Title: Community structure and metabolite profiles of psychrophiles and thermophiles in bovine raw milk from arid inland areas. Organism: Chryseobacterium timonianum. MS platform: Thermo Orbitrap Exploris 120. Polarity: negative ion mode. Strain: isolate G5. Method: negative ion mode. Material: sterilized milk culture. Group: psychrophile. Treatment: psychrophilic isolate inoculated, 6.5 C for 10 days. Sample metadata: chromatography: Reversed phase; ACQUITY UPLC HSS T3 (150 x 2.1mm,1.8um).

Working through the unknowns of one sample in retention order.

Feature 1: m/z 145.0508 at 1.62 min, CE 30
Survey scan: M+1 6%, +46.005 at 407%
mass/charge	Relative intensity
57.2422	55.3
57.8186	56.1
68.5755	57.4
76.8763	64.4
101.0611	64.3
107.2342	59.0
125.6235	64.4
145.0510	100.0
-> The ion is C6H9O4-. A better scan would help confirm this. Much of the strong signal is not assigned to this ion.

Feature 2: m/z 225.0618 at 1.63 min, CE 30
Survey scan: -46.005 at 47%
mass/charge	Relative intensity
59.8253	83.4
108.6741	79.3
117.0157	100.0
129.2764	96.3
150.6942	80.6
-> Tentative composition C7H13O8-. Another ion of the same compound would help confirm this. Much of the strong signal is not assigned to this ion.

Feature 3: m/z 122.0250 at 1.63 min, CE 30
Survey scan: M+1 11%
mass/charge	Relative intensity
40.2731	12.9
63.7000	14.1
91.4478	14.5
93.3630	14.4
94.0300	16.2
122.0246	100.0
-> The ion is C6H4NO2-. A better scan would help confirm this.

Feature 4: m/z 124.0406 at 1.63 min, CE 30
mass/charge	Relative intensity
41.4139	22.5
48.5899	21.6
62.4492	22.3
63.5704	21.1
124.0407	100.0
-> The ion is C6H6NO2-. A better scan would help confirm this.

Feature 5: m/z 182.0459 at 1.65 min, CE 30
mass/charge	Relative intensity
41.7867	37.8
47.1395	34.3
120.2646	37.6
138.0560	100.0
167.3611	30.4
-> The ion is C8H8NO4-. A better scan would help confirm this. Much of the strong signal is not assigned to this ion.

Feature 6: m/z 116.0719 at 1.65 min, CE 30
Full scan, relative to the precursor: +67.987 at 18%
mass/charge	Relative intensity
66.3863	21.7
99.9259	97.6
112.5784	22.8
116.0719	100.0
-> The ion is C5H10NO2-. A better scan would help confirm this. Much of the strong signal is not assigned to this ion.

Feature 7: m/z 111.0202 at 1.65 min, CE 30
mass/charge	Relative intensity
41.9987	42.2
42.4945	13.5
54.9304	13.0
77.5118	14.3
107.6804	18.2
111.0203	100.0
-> The ion is C4H3N2O2-. A better scan would help confirm this.

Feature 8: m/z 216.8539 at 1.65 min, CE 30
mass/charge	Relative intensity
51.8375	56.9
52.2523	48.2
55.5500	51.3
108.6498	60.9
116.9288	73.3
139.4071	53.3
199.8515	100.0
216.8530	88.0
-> Likely inorganic or metal-containing ion. Confidence 0.80.

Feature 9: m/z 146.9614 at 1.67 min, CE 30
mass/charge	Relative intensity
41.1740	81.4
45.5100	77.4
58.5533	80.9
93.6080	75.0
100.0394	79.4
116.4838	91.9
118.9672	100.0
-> Likely inorganic or metal-containing ion. A better scan would help confirm this. Confidence 0.77. The spectrum may be mixed.

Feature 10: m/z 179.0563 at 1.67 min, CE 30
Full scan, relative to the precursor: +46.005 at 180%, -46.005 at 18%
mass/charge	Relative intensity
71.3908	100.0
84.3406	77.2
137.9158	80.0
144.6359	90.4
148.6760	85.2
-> Tentative composition C6H11O6-. A better scan would help confirm this. Much of the strong signal is not assigned to this ion.

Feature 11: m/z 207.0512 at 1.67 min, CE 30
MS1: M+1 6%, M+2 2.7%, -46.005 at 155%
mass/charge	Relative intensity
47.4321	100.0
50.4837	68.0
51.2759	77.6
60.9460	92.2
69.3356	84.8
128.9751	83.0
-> The ion is C7H11O7-. A better scan would help confirm this. Much of the strong signal is not assigned to this ion.

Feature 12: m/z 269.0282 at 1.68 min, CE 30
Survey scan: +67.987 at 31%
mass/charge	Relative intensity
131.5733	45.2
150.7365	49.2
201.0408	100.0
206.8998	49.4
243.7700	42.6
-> Tentative composition C9H10NaO8-. Another ion of the same compound would help confirm this. Much of the strong signal is not assigned to this ion.

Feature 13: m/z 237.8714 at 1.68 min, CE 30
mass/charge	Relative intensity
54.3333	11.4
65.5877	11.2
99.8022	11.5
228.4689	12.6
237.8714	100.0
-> Likely inorganic or metal-containing ion. A better scan would help confirm this. Confidence 0.78.

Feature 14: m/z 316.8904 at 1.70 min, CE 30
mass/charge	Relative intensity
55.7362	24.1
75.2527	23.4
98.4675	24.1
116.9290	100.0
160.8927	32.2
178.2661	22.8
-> Likely inorganic or metal-containing ion. A better scan would help confirm this. Confidence 0.78.

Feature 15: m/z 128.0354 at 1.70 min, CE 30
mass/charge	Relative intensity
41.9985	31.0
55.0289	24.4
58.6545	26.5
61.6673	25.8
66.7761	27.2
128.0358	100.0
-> The ion is C5H6NO3-. A better scan would help confirm this.
